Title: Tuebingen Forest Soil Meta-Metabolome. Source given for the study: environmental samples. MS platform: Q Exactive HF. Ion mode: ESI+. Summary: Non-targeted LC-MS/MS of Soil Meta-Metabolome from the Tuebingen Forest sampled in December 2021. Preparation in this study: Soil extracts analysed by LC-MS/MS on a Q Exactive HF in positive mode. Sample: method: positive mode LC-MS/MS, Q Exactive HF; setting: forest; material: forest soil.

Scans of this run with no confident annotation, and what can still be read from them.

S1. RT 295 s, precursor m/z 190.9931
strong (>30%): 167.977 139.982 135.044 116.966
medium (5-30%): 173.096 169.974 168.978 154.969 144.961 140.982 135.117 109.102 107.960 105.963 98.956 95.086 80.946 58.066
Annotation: Likely inorganic or metal-containing ion. (p = 0.80)

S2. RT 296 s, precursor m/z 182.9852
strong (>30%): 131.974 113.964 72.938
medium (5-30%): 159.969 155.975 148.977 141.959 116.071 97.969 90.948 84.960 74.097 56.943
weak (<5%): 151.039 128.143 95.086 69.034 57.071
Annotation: Likely inorganic or metal-containing ion. (p = 0.80)

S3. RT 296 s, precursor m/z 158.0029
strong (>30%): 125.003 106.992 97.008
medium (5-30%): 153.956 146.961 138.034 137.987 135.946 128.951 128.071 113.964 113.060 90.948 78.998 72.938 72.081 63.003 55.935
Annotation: Unassigned.

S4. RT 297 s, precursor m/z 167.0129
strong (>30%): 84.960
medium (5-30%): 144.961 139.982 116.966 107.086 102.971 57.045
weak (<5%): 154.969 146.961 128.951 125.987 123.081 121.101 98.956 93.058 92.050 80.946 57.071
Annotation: Likely inorganic or metal-containing ion. A better scan would help confirm this. (p = 0.78)

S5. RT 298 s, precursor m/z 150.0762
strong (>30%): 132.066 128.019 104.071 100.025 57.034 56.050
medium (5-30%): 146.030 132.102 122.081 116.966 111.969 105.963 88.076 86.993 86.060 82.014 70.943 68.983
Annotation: C5H12NO4+; most likely C5H11NO4 as [M+H]+. No structure assigned. Much of the strong signal is not assigned to this ion.

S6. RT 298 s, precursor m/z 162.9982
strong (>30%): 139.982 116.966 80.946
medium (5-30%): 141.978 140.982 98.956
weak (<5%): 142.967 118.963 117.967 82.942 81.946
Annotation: Likely inorganic or metal-containing ion. (p = 0.80)

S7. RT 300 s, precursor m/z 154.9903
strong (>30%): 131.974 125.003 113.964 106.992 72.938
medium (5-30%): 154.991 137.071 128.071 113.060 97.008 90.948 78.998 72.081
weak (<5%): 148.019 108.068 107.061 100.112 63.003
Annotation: Reads as iron adduct ion (FeC4H7N2O+). (p = 0.90)

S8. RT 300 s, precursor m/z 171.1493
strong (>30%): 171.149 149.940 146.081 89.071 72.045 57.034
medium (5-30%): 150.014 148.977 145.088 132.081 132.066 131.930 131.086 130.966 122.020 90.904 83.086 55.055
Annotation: C9H19N2O+; most likely C9H18N2O as [M+H]+. No structure assigned. (p = 0.72).
Peak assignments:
- 171.149 C9H19N2O+ (precursor)
- 89.071 C3H9N2O+ (loss of C6H10)
- 83.086 C6H11+ (loss of C3H8N2O)
- 72.045 C3H6NO+ (loss of C6H13N)
- 57.034 C3H5O+ (loss of C6H14N2)
- 55.055 C4H7+ (loss of C5H12N2O)

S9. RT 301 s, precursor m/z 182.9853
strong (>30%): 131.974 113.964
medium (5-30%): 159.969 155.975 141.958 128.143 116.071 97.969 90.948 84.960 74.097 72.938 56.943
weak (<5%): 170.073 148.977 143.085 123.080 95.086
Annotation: Likely inorganic or metal-containing ion. (p = 0.80)

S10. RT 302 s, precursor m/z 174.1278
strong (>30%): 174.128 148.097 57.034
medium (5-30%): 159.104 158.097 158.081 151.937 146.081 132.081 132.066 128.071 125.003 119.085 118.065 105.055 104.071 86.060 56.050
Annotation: Best ion formula, uncertain: C12H16N+. Much of the strong signal is not assigned to this ion.

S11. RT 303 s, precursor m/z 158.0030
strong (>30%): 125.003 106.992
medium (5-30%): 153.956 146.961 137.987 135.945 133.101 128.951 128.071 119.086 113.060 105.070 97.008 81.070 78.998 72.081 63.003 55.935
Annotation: No confident match or formula.

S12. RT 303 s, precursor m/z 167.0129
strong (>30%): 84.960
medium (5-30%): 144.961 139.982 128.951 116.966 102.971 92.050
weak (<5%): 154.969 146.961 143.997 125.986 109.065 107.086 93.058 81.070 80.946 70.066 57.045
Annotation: Likely inorganic or metal-containing ion. A better scan would help confirm this. (p = 0.78)

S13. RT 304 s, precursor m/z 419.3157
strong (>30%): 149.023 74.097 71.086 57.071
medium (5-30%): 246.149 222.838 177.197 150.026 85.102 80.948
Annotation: The ion is C26H43O4+. (p = 1.00).
Peak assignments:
- 149.023 C8H5O3+
- 85.102 C6H13+
- 71.086 C5H11+
- 57.071 C4H9+

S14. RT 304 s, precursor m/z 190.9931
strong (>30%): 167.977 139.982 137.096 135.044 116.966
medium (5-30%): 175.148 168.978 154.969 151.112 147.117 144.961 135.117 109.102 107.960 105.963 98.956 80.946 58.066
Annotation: Likely inorganic or metal-containing ion. (p = 0.80)

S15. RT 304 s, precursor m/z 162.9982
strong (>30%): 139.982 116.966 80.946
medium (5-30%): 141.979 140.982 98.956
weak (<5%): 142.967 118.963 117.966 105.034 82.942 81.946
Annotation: Likely inorganic or metal-containing ion. (p = 0.80)

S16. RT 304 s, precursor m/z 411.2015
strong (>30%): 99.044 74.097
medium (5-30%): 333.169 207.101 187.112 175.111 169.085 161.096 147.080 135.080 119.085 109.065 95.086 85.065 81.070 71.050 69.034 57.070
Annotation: Best ion formula, uncertain: C21H31O8+. (p = 0.58).
Peak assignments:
- 187.112 C13H15O+
- 169.085 C9H13O3+
- 161.096 C11H13O+
- 147.080 C10H11O+
- 135.080 C9H11O+
- 119.085 C9H11+
- 109.065 C7H9O+
- 99.044 C5H7O2+
- 95.086 C7H11+
- 85.065 C5H9O+
- 81.070 C6H9+
- 71.050 C4H7O+
- 69.034 C4H5O+
- 57.070 C4H9+

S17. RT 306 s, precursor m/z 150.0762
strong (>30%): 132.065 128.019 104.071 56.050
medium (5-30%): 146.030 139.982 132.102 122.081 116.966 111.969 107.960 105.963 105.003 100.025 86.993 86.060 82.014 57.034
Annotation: C5H12NO4+; most likely C5H11NO4 as [M+H]+. No structure assigned. Much of the strong signal is not assigned to this ion.

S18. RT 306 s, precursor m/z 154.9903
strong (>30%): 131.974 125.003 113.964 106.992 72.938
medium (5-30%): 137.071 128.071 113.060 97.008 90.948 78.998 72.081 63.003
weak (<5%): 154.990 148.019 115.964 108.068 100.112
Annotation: Reads as iron adduct ion (FeC4H7N2O+). (p = 0.90)

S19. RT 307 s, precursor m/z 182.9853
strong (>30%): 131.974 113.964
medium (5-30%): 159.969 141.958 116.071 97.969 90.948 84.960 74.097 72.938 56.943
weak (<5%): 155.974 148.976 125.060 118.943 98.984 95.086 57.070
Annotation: Likely inorganic or metal-containing ion. (p = 0.80)

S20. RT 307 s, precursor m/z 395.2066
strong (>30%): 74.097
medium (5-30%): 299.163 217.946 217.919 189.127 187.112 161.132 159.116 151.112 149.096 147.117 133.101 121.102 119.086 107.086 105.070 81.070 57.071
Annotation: Fragments with one fitting formula: 161.132 C12H17+, 151.112 C10H15O+, 147.117 C11H15+, 119.086 C9H11+, 107.086 C8H11+, 105.070 C8H9+, 81.070 C6H9+.

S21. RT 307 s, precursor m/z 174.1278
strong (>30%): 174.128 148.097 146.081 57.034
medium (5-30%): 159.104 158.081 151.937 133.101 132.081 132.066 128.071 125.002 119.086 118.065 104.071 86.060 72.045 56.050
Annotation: Best ion formula, uncertain: C12H16N+. Much of the strong signal is not assigned to this ion.

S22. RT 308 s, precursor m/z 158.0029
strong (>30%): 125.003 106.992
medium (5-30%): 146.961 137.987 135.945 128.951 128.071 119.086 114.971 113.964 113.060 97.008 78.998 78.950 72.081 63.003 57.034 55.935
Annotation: No confident match or formula.

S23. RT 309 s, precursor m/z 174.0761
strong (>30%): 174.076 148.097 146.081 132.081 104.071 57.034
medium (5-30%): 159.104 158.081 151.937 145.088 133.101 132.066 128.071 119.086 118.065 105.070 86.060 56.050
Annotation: The ion is C7H12NO4+.

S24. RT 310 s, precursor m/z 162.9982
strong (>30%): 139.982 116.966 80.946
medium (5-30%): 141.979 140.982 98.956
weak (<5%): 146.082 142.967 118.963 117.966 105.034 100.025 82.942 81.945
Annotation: Likely inorganic or metal-containing ion. (p = 0.80)

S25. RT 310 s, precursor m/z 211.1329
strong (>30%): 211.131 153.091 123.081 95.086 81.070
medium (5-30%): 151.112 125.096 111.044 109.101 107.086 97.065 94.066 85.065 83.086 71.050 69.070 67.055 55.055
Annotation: Losses from the precursor: C2H4O2 to 151.112. Fragments with one fitting formula: 151.112 C10H15O+, 125.096 C8H13O+, 123.081 C8H11O+, 111.044 C6H7O2+, 109.101 C8H13+, 107.086 C8H11+, 97.065 C6H9O+, 95.086 C7H11+, 85.065 C5H9O+, 83.086 C6H11+, 81.070 C6H9+, 71.050 C4H7O+, 69.070 C5H9+.
